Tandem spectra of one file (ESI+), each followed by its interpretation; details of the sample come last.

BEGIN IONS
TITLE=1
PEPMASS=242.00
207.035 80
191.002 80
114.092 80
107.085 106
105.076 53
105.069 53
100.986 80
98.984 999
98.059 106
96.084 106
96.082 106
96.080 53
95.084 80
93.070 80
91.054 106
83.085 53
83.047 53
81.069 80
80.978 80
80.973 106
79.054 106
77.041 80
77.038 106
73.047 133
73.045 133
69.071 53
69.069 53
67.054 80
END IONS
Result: No formula scored well. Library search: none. Eluted at 4.4 min.

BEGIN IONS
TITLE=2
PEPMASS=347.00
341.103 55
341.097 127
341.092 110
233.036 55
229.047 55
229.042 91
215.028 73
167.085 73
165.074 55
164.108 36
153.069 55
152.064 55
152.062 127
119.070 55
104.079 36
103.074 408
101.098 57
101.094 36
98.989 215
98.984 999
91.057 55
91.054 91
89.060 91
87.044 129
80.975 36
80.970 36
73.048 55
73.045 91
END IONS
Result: Low-mass fragments fit 119.070 C5H11O3+, 91.054 C7H7+, 89.060 C4H9O2+. No formula scored well. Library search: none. Eluted at 4.4 min.

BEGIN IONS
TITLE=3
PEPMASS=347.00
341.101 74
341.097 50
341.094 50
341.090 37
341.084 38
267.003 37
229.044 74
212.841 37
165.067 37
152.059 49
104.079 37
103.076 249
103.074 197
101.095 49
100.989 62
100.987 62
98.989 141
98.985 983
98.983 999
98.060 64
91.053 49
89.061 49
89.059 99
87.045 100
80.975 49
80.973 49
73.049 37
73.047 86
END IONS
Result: Low-mass fragments fit 98.060 C5H8NO+, 87.045 C4H7O2+. No formula scored well. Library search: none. Eluted at 4.4 min.

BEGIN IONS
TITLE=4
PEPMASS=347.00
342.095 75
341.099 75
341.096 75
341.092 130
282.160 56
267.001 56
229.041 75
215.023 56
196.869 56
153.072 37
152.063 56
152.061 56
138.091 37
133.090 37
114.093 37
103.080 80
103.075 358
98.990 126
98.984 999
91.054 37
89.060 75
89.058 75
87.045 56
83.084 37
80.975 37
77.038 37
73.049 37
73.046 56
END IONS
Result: Low-mass fragments fit 103.075 C5H11O2+, 89.060 C4H9O2+. No formula scored well. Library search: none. Eluted at 4.4 min.

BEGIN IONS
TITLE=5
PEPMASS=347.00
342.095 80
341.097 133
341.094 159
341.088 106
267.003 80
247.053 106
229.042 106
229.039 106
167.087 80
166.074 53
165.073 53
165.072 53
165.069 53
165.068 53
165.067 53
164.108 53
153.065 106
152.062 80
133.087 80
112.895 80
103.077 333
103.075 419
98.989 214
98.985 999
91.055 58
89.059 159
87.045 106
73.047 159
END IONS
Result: Low-mass fragments fit 103.075 C5H11O2+, 87.045 C4H7O2+. No formula scored well. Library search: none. Eluted at 4.4 min.

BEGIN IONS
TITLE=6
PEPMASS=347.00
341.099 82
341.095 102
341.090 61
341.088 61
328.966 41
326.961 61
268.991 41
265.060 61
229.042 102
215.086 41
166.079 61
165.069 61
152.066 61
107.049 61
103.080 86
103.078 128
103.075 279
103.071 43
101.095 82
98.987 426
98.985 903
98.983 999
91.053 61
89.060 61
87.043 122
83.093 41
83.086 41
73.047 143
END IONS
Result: Low-mass fragments fit 107.049 C7H7O+, 89.060 C4H9O2+. No formula scored well. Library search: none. Eluted at 4.4 min.

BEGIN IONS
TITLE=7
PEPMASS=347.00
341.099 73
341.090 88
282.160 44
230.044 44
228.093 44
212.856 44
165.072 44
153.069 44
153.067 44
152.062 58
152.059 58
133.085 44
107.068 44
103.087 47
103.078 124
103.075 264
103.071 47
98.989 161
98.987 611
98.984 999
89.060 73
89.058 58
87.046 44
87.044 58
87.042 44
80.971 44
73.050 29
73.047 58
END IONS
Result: Low-mass fragments fit 103.075 C5H11O2+, 89.060 C4H9O2+, 87.044 C4H7O2+. No formula scored well. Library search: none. Eluted at 4.4 min.

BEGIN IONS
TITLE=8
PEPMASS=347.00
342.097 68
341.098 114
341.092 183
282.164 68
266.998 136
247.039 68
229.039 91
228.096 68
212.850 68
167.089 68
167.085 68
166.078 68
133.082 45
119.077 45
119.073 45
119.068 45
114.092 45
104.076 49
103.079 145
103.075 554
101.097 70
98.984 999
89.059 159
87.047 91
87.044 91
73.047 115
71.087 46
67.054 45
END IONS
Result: Low-mass fragments fit 103.075 C5H11O2+, 101.097 C6H13O+, 87.044 C4H7O2+. No formula scored well. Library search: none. Eluted at 4.4 min.

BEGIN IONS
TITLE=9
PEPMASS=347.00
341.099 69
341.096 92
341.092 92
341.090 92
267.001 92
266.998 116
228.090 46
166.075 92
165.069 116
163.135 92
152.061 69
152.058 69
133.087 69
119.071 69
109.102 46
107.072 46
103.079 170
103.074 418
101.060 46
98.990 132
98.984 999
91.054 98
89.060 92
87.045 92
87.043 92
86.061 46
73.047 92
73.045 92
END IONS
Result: Low-mass fragments fit 91.054 C7H7+, 89.060 C4H9O2+. No formula scored well. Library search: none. Eluted at 4.4 min.

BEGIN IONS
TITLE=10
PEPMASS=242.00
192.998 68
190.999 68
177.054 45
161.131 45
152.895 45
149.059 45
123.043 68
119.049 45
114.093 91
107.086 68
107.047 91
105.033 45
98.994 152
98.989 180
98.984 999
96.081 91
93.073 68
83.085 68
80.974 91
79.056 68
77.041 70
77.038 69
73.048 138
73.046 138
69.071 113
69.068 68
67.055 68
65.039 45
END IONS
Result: No formula scored well. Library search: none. Eluted at 4.4 min.

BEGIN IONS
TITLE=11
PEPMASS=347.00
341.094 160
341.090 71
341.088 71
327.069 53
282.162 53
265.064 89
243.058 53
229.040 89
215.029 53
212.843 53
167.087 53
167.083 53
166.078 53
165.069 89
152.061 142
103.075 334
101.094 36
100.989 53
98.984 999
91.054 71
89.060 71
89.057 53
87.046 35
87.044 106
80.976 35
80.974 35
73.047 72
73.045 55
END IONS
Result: Low-mass fragments fit 103.075 C5H11O2+, 91.054 C7H7+, 89.060 C4H9O2+. No formula scored well. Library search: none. Eluted at 4.4 min.

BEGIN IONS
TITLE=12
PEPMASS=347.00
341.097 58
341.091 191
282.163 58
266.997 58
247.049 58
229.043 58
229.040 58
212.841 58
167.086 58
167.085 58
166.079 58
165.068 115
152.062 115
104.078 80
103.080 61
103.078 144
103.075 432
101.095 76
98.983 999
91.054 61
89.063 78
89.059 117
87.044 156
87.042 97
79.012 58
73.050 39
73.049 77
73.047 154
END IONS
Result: Low-mass fragments fit 91.054 C7H7+, 87.044 C4H7O2+. No formula scored well. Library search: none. Eluted at 4.4 min.

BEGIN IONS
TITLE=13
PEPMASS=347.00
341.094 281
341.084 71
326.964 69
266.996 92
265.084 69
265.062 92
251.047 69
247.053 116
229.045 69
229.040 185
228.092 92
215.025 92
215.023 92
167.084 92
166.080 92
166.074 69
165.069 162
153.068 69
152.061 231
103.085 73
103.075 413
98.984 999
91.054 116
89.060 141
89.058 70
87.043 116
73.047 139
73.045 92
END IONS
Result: Low-mass fragments fit 103.075 C5H11O2+, 91.054 C7H7+, 89.060 C4H9O2+. No formula scored well. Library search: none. Eluted at 4.5 min.

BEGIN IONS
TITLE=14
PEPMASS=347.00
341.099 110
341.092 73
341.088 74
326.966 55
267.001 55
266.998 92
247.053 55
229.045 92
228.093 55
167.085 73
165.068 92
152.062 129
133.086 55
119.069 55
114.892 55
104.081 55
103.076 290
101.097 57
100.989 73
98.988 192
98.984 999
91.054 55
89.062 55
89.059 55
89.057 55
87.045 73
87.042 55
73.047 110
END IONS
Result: Low-mass fragments fit 133.086 C6H13O3+, 101.097 C6H13O+, 91.054 C7H7+. No formula scored well. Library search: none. Eluted at 4.5 min.

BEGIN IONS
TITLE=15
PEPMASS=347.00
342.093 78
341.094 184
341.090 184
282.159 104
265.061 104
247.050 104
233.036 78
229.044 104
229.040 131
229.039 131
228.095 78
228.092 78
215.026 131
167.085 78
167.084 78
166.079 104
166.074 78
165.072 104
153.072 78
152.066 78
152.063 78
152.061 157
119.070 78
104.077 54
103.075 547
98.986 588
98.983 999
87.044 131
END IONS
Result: Low-mass fragments fit 119.070 C5H11O3+, 103.075 C5H11O2+, 87.044 C4H7O2+. No formula scored well. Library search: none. Eluted at 4.5 min.

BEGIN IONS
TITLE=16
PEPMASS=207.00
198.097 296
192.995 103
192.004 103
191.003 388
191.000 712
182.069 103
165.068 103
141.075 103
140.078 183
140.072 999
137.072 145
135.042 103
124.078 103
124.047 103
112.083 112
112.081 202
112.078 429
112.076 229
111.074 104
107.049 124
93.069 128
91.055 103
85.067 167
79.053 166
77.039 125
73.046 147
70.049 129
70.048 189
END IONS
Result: No formula scored well. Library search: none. Eluted at 4.5 min.

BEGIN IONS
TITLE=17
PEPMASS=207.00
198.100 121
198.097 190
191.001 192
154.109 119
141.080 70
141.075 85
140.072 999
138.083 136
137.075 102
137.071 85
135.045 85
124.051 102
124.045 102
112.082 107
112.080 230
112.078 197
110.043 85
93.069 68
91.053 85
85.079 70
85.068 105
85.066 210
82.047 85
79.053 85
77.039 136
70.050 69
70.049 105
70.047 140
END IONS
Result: No formula scored well. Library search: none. Eluted at 4.5 min.

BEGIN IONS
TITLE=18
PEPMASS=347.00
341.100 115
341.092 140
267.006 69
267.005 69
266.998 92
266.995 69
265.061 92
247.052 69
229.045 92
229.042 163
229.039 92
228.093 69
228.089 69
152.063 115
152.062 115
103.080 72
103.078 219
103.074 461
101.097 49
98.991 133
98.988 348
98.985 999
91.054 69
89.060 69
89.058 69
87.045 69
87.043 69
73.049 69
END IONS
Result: Low-mass fragments fit 91.054 C7H7+, 89.060 C4H9O2+. No formula scored well. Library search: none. Eluted at 4.5 min.

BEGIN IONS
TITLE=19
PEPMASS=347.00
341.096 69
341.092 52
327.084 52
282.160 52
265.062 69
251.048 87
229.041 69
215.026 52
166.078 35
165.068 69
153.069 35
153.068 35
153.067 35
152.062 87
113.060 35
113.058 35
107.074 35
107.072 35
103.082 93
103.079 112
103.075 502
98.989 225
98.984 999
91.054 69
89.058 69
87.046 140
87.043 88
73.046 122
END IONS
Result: Low-mass fragments fit 103.075 C5H11O2+, 91.054 C7H7+. No formula scored well. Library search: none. Eluted at 4.5 min.

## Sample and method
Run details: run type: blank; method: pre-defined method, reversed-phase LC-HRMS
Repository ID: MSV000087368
